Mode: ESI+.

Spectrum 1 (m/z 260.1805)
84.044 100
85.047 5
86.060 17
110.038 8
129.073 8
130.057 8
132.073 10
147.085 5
By mass alone: 86.060 C4H8NO+, 84.044 C4H6NO+. Formula candidates: C12H26N3OS+ 0.42. RT = 0.3 min

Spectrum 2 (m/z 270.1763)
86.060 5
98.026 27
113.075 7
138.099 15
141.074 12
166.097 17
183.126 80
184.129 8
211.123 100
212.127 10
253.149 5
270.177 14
Not annotated. RT = 0.5 min

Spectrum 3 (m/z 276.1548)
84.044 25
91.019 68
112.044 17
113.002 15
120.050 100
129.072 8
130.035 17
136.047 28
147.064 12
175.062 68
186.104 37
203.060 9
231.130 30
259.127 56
Mass differences fit NH3 to 259.127. By mass alone: 84.044 C4H6NO+. RT = 0.5 min

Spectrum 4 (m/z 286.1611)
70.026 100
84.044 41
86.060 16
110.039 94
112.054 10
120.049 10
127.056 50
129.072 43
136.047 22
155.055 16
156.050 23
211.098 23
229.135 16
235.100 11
By mass alone: 86.060 C4H8NO+, 84.044 C4H6NO+. RT = 0.8 min

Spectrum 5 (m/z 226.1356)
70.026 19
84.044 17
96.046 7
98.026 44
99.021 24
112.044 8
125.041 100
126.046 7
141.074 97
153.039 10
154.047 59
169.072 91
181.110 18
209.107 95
Ion C14H16N3+, likely [M+H]+ of C14H15N3; structure open. Much of the strong signal is not assigned to this ion. RT = 0.3 min

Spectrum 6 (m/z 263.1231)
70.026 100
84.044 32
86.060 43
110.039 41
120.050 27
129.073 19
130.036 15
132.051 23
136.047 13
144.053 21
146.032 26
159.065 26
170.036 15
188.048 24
By mass alone: 86.060 C4H8NO+, 84.044 C4H6NO+. RT = 0.8 min

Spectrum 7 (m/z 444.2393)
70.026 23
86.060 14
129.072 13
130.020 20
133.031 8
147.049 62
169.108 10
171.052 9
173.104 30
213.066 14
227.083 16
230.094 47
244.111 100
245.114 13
By mass alone: 169.108 C7H13N4O+, 86.060 C4H8NO+. RT = 0.7 min

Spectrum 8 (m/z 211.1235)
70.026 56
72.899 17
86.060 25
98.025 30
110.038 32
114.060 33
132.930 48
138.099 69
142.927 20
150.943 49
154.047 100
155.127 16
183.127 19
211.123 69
Mass differences fit CO to 183.127. RT = 0.0 min

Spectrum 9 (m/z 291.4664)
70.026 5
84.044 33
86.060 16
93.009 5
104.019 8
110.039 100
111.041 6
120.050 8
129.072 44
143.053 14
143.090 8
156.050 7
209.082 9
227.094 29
By mass alone: 86.060 C4H8NO+, 84.044 C4H6NO+. RT = 0.6 min

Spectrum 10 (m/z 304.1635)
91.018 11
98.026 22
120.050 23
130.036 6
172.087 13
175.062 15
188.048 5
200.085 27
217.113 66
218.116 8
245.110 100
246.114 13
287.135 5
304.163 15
Reads as magnesium adduct ion (MgC14H29O3Cl+). This scan alone may not settle the call. Confidence 0.82. RT = 0.6 min

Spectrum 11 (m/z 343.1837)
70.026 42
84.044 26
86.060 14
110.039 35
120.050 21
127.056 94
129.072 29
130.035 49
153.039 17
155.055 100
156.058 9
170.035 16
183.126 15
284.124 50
By mass alone: 86.060 C4H8NO+, 84.044 C4H6NO+. RT = 0.7 min

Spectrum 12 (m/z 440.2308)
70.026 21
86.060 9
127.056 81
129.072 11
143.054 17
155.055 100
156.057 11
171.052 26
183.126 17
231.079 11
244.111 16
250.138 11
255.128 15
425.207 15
By mass alone: 86.060 C4H8NO+. RT = 0.9 min

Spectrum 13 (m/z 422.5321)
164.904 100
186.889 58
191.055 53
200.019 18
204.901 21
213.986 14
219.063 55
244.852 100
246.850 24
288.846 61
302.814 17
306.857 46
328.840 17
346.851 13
Reads as inorganic or metal-containing ion. Confidence 0.65. RT = 0.2 min

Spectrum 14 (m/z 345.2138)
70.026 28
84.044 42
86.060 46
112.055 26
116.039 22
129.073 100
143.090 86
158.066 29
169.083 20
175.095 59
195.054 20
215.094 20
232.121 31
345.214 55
By mass alone: 86.060 C4H8NO+, 84.044 C4H6NO+. RT = 0.3 min

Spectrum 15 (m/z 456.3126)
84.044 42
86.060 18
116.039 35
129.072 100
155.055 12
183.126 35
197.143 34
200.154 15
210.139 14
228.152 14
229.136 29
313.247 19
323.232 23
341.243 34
By mass alone: 86.060 C4H8NO+, 84.044 C4H6NO+. RT = 0.8 min

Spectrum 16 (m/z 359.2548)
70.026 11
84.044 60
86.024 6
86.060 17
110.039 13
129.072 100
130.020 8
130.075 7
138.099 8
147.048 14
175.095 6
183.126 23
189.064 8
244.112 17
By mass alone: 86.060 C4H8NO+, 86.024 C3H4NO2+, 84.044 C4H6NO+. RT = 0.5 min

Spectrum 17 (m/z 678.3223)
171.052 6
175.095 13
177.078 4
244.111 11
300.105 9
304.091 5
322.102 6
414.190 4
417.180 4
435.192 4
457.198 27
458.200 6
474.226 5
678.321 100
Formula candidates: C37H48N3O7S+ 0.21. RT = 0.8 min

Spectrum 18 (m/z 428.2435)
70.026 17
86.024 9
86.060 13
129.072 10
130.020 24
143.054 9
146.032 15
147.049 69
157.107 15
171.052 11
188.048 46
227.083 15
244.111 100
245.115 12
By mass alone: 86.060 C4H8NO+, 86.024 C3H4NO2+. RT = 0.7 min

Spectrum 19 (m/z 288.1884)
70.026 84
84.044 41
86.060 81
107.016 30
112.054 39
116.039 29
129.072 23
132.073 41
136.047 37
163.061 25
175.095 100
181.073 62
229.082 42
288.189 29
By mass alone: 86.060 C4H8NO+, 84.044 C4H6NO+. RT = 0.3 min

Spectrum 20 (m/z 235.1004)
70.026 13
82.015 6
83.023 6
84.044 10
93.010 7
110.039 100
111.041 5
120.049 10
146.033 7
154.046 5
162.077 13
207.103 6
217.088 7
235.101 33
No confident match or formula. RT = 0.4 min

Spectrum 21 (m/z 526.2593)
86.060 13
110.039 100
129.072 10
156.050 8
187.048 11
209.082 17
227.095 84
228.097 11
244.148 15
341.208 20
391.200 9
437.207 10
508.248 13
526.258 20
Mass differences fit H2O to 508.248. By mass alone: 86.060 C4H8NO+. Formula candidates: C25H40N3O7S+ 0.23. RT = 0.5 min

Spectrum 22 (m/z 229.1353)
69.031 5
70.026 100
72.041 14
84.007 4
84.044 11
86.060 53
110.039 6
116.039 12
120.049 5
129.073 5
By mass alone: 86.060 C4H8NO+, 84.044 C4H6NO+. RT = 0.5 min

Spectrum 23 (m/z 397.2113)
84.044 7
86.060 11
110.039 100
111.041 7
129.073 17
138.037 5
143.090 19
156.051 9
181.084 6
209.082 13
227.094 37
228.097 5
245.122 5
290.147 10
By mass alone: 86.060 C4H8NO+, 84.044 C4H6NO+. RT = 0.4 min

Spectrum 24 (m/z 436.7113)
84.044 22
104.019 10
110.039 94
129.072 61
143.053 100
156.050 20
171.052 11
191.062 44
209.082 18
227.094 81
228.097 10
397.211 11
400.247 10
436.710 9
By mass alone: 84.044 C4H6NO+. RT = 0.6 min

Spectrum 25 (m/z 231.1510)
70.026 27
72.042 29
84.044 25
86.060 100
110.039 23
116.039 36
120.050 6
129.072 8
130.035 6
By mass alone: 86.060 C4H8NO+, 84.044 C4H6NO+. RT = 0.6 min

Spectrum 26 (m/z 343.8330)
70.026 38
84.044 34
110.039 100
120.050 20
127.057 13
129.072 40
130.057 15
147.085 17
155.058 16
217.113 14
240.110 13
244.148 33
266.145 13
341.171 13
By mass alone: 84.044 C4H6NO+. RT = 0.5 min

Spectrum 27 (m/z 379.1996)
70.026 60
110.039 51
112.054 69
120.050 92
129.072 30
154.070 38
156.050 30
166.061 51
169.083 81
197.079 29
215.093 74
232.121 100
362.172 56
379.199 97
Mass differences fit NH3 to 362.172. RT = 0.4 min

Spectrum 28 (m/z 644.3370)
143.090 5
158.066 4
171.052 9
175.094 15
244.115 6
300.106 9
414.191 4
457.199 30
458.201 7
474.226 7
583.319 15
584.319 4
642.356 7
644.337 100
No confident match or formula. RT = 0.5 min

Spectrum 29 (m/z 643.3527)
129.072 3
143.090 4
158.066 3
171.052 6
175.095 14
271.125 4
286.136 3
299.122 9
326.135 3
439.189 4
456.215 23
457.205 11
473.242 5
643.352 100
Unassigned. RT = 0.4 min

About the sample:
Sample origin: Paenibacillus
Mass spectrometer: impact HD
Preparation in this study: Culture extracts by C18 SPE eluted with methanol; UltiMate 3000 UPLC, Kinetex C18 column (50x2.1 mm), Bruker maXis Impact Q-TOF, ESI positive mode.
This injection: medium: BHI; treatment: coffee extract; time: 48 h; material: bacterial culture extract
Title: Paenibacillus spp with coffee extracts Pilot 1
Tags: Paenibacillus, Coffee
